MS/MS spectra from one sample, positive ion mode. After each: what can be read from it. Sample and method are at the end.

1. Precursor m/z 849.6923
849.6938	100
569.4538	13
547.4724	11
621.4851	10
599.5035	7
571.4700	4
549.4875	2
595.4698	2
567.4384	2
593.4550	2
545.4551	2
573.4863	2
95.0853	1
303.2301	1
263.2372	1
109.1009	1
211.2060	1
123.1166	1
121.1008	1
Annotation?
Ion formula probably C53H94NaO6+. Elutes at 26.8 min.
Fragment ions: m/z 95.0853 C7H11+; m/z 109.1009 C8H13+; m/z 121.1008 C9H13+; m/z 123.1166 C9H15+; m/z 211.2060 C14H27O+; m/z 263.2372 C18H31O+; m/z 303.2301 C18H32NaO2+; m/z 547.4724 C35H63O4+; m/z 549.4875 C35H65O4+; m/z 593.4550 C37H62NaO4+; m/z 599.5035 C39H67O4+; m/z 621.4851 C39H66NaO4+; m/z 849.6938 precursor

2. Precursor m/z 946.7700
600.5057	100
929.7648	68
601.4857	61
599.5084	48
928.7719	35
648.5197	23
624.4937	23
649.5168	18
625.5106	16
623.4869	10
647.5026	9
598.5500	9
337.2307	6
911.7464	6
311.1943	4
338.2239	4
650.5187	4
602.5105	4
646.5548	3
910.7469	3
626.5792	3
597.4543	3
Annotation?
Ion formula probably C61H102NO6+. The selected precursor is its M+2 isotope peak. Elutes at 26.5 min.

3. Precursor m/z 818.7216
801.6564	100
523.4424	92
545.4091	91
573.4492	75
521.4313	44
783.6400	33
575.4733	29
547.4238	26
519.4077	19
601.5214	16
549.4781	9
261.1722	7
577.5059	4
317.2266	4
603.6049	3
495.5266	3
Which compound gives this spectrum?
Ion formula probably C51H96NO6+. Much of the strong signal is not assigned to this ion. Elutes at 26.8 min.

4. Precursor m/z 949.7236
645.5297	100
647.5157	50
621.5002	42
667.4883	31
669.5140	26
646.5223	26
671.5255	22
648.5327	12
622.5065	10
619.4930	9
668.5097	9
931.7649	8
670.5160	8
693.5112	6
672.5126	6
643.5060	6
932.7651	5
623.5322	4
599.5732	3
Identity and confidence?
The ion is C61H98NaO6+. A better scan would help confirm this. Elutes at 26.7 min.

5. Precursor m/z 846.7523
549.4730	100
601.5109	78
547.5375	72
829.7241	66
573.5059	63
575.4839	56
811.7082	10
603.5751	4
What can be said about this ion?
Ion formula probably C53H100NO6+. Elutes at 27.2 min.
Fragment ions: m/z 549.4730 C34H63NO4+•; m/z 573.5059 C34H69O6+; m/z 829.7241 C53H97O6+ (NH3 lost)

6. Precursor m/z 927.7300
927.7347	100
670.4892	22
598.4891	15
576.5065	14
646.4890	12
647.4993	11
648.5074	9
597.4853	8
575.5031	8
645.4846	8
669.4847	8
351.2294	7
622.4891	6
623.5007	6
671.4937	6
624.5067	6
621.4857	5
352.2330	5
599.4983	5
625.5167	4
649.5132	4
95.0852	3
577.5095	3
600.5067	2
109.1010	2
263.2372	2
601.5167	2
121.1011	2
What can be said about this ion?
Small ions: 121.1011 C9H13+, 109.1010 C8H13+, 95.0852 C7H11+. No formula scored well. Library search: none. Elutes at 27.0 min.

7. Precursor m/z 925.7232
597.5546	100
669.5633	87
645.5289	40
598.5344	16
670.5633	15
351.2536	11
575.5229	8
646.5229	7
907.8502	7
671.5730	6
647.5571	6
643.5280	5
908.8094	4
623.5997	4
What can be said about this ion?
The ion is C59H98NaO6+. A better scan would help confirm this. Elutes at 26.9 min.

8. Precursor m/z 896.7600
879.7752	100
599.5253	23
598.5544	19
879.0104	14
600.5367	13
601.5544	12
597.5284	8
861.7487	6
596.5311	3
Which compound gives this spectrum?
Ion formula probably C57H100NO6+. The selected precursor is its M+2 isotope peak. Elutes at 26.5 min.

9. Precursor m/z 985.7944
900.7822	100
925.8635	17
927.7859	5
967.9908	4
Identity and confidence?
Ion formula probably C63H105N2O6+. This ion alone may not settle the call. Elutes at 26.5 min.

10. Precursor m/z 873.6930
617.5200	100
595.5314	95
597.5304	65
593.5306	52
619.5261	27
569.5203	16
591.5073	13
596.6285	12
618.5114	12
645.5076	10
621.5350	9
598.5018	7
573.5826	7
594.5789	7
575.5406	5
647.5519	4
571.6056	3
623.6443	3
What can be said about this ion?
The ion is C55H94NaO6+. A better scan would help confirm this. Elutes at 26.5 min.

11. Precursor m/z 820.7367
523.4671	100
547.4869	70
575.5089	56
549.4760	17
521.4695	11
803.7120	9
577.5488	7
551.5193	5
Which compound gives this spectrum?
The ion is C51H98NO6+. Elutes at 27.3 min.

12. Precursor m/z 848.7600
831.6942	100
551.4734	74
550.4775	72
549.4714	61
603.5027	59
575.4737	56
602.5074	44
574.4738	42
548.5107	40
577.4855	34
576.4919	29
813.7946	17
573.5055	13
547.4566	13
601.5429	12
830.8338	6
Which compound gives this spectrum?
Ion formula probably C53H100NO6+. The selected precursor is its M+2 isotope peak. Elutes at 27.2 min.

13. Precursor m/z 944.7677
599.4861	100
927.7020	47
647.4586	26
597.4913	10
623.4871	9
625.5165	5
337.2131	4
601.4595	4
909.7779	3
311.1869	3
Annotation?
Ion formula probably C61H102NO6+. A better scan would help confirm this. Elutes at 26.5 min.

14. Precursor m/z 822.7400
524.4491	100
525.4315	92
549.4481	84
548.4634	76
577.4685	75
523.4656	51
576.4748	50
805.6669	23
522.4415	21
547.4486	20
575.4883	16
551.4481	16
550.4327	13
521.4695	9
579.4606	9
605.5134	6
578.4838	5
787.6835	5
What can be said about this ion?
Ion formula probably C51H98NO6+. The selected precursor is its M+2 isotope peak. Elutes at 27.3 min.

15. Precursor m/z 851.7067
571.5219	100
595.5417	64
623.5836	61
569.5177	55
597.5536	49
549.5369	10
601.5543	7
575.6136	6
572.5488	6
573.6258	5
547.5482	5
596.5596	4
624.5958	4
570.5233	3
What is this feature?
Ion C53H96NaO6+, likely [M+Na]+ of C53H96O6; structure open. Likely class: Glycerolipids. A better scan would help confirm this. Elutes at 27.2 min.
Fragment ions: m/z 575.6136 C40H79O+; m/z 595.5417 C39H72NaO2+

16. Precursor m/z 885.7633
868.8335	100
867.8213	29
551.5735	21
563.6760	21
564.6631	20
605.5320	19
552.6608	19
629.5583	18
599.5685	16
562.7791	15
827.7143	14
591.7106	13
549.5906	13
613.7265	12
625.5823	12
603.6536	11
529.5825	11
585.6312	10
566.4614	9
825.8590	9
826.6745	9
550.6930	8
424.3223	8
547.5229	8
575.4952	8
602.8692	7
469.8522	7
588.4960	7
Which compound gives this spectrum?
Ion formula probably C55H101N2O6+. This ion alone may not settle the call. Elutes at 26.8 min.

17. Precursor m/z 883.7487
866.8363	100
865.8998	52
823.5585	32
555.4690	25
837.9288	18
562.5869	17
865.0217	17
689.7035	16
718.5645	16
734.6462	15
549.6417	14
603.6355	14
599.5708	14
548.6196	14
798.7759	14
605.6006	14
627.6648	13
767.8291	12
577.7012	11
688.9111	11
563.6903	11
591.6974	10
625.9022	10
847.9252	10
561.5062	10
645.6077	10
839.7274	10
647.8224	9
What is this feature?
The ion is C55H99N2O6+. This ion alone may not settle the call. Elutes at 26.4 min.

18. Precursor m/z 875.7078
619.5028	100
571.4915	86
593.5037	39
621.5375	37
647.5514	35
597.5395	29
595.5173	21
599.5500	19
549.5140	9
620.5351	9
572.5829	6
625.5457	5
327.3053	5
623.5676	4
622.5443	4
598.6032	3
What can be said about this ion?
Ion formula probably C55H96NaO6+. A better scan would help confirm this. Elutes at 27.1 min.

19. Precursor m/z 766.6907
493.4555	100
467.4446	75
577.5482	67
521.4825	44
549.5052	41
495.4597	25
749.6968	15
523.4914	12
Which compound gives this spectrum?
Ion formula probably C47H92NO6+. Elutes at 26.6 min.

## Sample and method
Species: Homo sapiens
MS platform: LTQ Velos ETD
Run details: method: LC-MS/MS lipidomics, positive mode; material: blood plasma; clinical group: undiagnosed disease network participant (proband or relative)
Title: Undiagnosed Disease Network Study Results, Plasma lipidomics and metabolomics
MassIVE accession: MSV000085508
